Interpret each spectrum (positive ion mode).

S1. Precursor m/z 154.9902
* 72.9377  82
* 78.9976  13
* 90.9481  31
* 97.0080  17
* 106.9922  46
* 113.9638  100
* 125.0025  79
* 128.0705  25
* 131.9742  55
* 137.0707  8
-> Probably not a sample metabolite as such: iron adduct ion, FeC4H7N2O+. Estimated probability 0.90. RT = 187 s

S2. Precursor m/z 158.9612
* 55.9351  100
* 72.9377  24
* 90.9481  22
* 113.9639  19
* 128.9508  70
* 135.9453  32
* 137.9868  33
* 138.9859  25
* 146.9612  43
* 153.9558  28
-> Reads as inorganic or metal-containing ion. Estimated probability 0.80. RT = 187 s

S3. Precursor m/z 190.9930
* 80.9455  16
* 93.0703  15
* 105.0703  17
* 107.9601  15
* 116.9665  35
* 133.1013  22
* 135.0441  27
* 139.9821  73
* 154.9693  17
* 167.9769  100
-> Reads as inorganic or metal-containing ion. Estimated probability 0.80. RT = 188 s

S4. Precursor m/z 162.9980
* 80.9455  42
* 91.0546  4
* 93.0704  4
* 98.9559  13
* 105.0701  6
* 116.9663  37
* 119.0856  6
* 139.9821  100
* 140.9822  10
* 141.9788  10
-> Reads as inorganic or metal-containing ion. Estimated probability 0.80. RT = 188 s

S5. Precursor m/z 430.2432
* 57.0705  8 "C4H9+"
* 74.0970  100 "C4H12N+"
* 75.1004  5
* 81.0705  5 "C6H9+"
* 99.0445  5 "C5H7O2+"
* 102.0916  4 "C5H12NO+"
* 115.0393  8 "C5H7O3+"
* 123.1169  11
* 159.0653  12 "C7H11O4+"
* 216.1230  32 "C10H18NO4+"
-> [M+H]+ of C21H35NO8; a weak lead is COC(=O)CCC(=O)OCCN1C(C)(C)CC(OC(=O)CCC(=O)OC)CC1(C)C or something close to it. Estimated probability 0.51. RT = 189 s.
Chance of each structure for C21H35NO8 [M+H]+: COC(=O)CCC(=O)OCCN1C(C)(C)CC(OC(=O)CCC(=O)OC)CC1(C)C (0.30); CC1(C)CC(OC(=O)CCCC(=O)O)CC(C)(C)N1CCOC(=O)CCCC(=O)O (in silico) (0.09); none of these (0.61)

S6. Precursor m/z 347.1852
* 74.0970  100
* 95.0859  18 "C7H11+"
* 107.0858  18 "C8H11+"
* 109.0651  18 "C7H9O+"
* 119.0858  22 "C9H11+"
* 135.0804  18 "C9H11O+"
* 147.0804  18 "C10H11O+"
* 241.1582  17 "C17H21O+"
* 285.1848  17 "C19H25O2+"
* 347.1869  38 "precursor"
-> The ion is C20H27O5+. Estimated probability 1.00. RT = 190 s

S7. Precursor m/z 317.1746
* 74.0970  100
* 81.0703  25 "C6H9+"
* 99.0443  27 "C5H7O2+"
* 107.0856  29 "C8H11+"
* 149.0964  27
* 159.1169  25
* 211.1111  25 "C15H15O+"
* 261.0412  30
* 299.1632  39
* 317.1733  37 "precursor"
-> Ion C19H25O4+, likely [M+H]+ of C19H24O4; structure open. Estimated probability 0.84. RT = 192 s.
Chance of each structure for C19H24O4 [M+H]+: CC12CCC3C(CC(=O)C45OC4C(=O)CCC35C)C1CCC2=O (0.05); gibberellin A9, C=C1CC23CC1CCC2C12CCCC(C)(C(=O)O1)C2C3C(=O)O (0.05); none of these (0.90)

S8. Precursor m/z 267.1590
* 99.0444  37 "C5H7O2+"
* 107.0855  38 "C8H11+"
* 123.0806  44 "C8H11O+"
* 125.0599  36 "C7H9O2+"
* 145.1008  32
* 149.0960  41
* 191.1061  42 "C12H15O2+"
* 209.1164  100
* 216.9120  40
* 249.1477  41
-> Ion C15H23O4+, likely [M+H]+ of C15H22O4; structure open. Estimated probability 0.79. RT = 193 s

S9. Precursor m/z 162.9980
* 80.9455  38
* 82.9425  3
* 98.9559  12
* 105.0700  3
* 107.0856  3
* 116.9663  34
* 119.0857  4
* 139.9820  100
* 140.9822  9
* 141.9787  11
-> Reads as inorganic or metal-containing ion. Estimated probability 0.80. RT = 194 s

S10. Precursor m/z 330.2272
* 74.0970  100
* 119.0856  11 "C9H11+"
* 135.0806  10 "C9H11O+"
* 147.0806  11 "C10H11O+"
* 149.0956  12
* 161.0958  10 "C11H13O+"
* 173.0959  10 "C12H13O+"
* 213.1271  12 "C15H17O+"
* 218.2703  10
* 269.1893  11
-> Best ion formula, uncertain: C17H32NO5+. Estimated probability 0.83. RT = 194 s

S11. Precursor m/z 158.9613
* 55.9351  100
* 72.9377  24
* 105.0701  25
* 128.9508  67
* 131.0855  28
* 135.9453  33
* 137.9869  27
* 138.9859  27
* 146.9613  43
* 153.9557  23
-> Reads as inorganic or metal-containing ion. Estimated probability 0.80. RT = 195 s

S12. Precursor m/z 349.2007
* 74.0970  100
* 93.0702  11 "C7H9+"
* 95.0860  12 "C7H11+"
* 99.0445  13 "C5H7O2+"
* 119.0859  12 "C9H11+"
* 123.0805  12 "C8H11O+"
* 135.0803  13 "C9H11O+"
* 145.1012  13
* 218.1296  17 "C14H18O2+•"
* 349.1992  27 "precursor"
-> Ion C20H29O5+, likely [M+H]+ of C20H28O5; structure open. Estimated probability 0.92. RT = 196 s

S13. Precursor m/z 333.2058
* 74.0970  100
* 93.0705  41 "C7H9+"
* 107.0860  57 "C8H11+"
* 119.0856  46 "C9H11+"
* 121.0286  40 "C7H5O2+"
* 135.0803  44 "C9H11O+"
* 149.0954  48
* 269.1890  65
* 315.1953  50 "C20H27O3+"
* 333.2061  40 "precursor"
-> The ion is C20H29O4+. Estimated probability 1.00. RT = 196 s

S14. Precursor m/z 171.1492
* 57.0342  74 "C3H5O+"
* 72.0450  88 "C3H6NO+"
* 83.0861  23 "C6H11+"
* 89.0714  100 "C3H9N2O+"
* 89.9403  22
* 131.9301  24
* 146.0812  43
* 148.9771  45
* 149.9402  30
* 171.1492  82 "precursor"
-> Ion C9H19N2O+, likely [M+H]+ of C9H18N2O; structure open. Estimated probability 0.81. RT = 197 s

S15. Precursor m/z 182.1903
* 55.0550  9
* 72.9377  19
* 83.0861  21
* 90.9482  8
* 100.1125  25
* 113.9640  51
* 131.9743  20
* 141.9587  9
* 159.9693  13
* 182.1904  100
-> The ion is C12H24N+. RT = 197 s

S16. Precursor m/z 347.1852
* 74.0970  100
* 81.0702  18 "C6H9+"
* 107.0855  29 "C8H11+"
* 109.0650  18 "C7H9O+"
* 119.0860  22 "C9H11+"
* 135.0804  19 "C9H11O+"
* 145.1008  17
* 285.1843  21 "C19H25O2+"
* 331.1902  19
* 347.1853  45 "precursor"
-> The ion is C20H27O5+. Estimated probability 1.00. RT = 198 s

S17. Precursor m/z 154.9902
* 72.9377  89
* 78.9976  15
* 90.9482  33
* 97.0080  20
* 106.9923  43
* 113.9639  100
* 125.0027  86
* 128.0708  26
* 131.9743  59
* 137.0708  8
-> Probably not a sample metabolite as such: iron adduct ion, FeC4H7N2O+. Estimated probability 0.90. RT = 198 s

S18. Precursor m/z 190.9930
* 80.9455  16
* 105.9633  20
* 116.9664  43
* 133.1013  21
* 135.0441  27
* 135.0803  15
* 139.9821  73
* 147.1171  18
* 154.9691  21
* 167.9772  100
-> Reads as inorganic or metal-containing ion. Estimated probability 0.80. RT = 199 s

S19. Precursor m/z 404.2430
* 57.0706  8 "C4H9+"
* 74.0970  100
* 75.1002  4
* 217.9295  4
* 387.1771  2
* 389.1937  2
-> Best ion formula, uncertain: C23H34NO5+. This scan alone may not settle the call. Estimated probability 0.90. RT = 199 s

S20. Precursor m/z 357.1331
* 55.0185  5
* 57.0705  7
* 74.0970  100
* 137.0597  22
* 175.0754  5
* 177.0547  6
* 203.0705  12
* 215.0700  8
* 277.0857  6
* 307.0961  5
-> Ion C20H21O6+, likely [M+H]+ of C20H20O6; structure open. Much of the strong signal is not assigned to this ion. RT = 200 s

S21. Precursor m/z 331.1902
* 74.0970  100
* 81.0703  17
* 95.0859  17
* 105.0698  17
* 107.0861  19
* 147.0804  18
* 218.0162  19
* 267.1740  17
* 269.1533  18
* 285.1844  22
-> Mass differences fit CH2O2 to 285.1844, CH2O2 + H2O to 267.1740. Small ions: 147.0804 C10H11O+, 107.0861 C8H11+, 105.0698 C8H9+, 95.0859 C7H11+, 81.0703 C6H9+, 74.0970 C4H12N+. No confident formula. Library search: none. RT = 200 s

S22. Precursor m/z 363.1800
* 74.0970  62
* 121.0649  12 "C8H9O+"
* 135.0440  10 "C8H7O2+"
* 137.0598  10 "C8H9O2+"
* 149.0597  35 "C9H9O2+"
* 151.0389  100 "C8H7O3+"
* 152.0424  9
* 178.0624  39 "C10H10O3+•"
* 196.0733  17 "C10H12O4+•"
* 363.1767  15 "precursor"
-> Ion C20H27O6+, likely [M+H]+ of C20H26O6; structure open. This scan alone may not settle the call. Estimated probability 0.80. RT = 200 s

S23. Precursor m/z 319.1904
* 74.0971  100
* 81.0704  31 "C6H9+"
* 85.0653  32 "C5H9O+"
* 95.0860  39 "C7H11+"
* 107.0857  33 "C8H11+"
* 109.0650  29 "C7H9O+"
* 135.0804  30 "C9H11O+"
* 159.1170  30
* 303.1584  29
* 319.1894  39 "precursor"
-> The ion is C19H27O4+. Estimated probability 1.00. RT = 201 s

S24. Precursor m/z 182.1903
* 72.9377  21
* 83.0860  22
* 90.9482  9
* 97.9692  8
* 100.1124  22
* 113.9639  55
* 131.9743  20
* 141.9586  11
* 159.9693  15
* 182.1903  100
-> Best ion formula, uncertain: C12H24N+. RT = 202 s

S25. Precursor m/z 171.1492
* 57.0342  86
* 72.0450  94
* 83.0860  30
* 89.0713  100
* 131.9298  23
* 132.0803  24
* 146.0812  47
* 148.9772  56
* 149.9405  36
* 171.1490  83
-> Ion C9H19N2O+, likely [M+H]+ of C9H18N2O; structure open. RT = 202 s

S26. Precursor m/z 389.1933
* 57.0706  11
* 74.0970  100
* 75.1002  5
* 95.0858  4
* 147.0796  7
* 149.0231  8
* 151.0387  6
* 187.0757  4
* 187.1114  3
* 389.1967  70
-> Small ions: 151.0387 C8H7O3+, 149.0231 C8H5O3+, 74.0970 C4H12N+. No confident formula. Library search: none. RT = 203 s

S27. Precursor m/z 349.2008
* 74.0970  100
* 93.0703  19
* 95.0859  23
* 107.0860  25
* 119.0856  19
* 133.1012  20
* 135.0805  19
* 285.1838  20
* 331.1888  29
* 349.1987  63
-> Small ions: 135.0805 C9H11O+, 119.0856 C9H11+, 107.0860 C8H11+, 95.0859 C7H11+, 93.0703 C7H9+. No confident formula. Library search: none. RT = 204 s

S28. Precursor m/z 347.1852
* 74.0970  100
* 107.0857  25 "C8H11+"
* 109.0652  24 "C7H9O+"
* 159.1171  24
* 161.0962  22 "C11H13O+"
* 163.0756  23 "C10H11O2+"
* 187.1118  22 "C13H15O+"
* 283.1693  23 "C19H23O2+"
* 331.1898  43
* 347.1866  56 "precursor"
-> The ion is C20H27O5+. Estimated probability 1.00. RT = 205 s

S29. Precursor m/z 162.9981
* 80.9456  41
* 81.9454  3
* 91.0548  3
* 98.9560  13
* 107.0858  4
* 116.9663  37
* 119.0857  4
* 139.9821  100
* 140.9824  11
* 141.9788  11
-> Reads as inorganic or metal-containing ion. Estimated probability 0.80. RT = 205 s

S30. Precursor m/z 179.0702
* 55.0185  41 "C3H3O+"
* 83.0860  30
* 91.0547  23 "C7H7+"
* 100.1123  39
* 119.0493  45 "C8H7O+"
* 121.1012  23
* 133.0650  24 "C9H9O+"
* 147.0441  100 "C9H7O2+"
* 161.0597  58 "C10H9O2+"
* 179.0704  52 "precursor"
-> [M+H]+ of C10H10O3; probably Coniferyl aldehyde, COc1cc(C=CC=O)ccc1O or a near isomer. Estimated probability 0.78. RT = 206 s.
Chance of each structure for C10H10O3 [M+H]+: Coniferyl aldehyde, COc1cc(C=CC=O)ccc1O (0.26); 3-(3-hydroxy-4-methoxyphenyl)prop-2-enal, COc1ccc(C=CC=O)cc1O (0.10); Methyl 4-hydroxycinnamate, COC(=O)C=Cc1ccc(O)cc1 (0.10); none of these (0.54)

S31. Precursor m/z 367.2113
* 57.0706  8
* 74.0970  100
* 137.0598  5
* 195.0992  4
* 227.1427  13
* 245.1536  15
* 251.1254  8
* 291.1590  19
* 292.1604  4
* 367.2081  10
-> Ion C20H31O6+, likely [M+H]+ of C20H30O6; structure open. Much of the strong signal is not assigned to this ion. RT = 207 s

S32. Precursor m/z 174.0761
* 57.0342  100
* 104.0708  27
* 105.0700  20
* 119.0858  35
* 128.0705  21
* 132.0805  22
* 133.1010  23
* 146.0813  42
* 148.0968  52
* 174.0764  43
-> The ion is C7H12NO4+. RT = 207 s

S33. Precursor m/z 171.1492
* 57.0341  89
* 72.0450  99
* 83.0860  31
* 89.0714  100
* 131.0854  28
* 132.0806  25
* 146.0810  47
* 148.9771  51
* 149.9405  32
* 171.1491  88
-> Ion C9H19N2O+, likely [M+H]+ of C9H18N2O; structure open. RT = 208 s

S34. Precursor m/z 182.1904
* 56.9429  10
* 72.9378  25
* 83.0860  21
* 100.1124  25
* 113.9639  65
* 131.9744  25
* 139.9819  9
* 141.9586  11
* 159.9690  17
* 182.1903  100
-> Best ion formula, uncertain: C12H24N+. Much of the strong signal is not assigned to this ion. RT = 208 s

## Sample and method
Source given for the study: environmental samples
Instrument: Q Exactive HF
Preparation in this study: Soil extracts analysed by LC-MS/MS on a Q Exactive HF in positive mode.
Method: positive mode LC-MS/MS, Q Exactive HF
Setting: forest
Material: forest soil
Title: Tuebingen Forest Soil Meta-Metabolome
MassIVE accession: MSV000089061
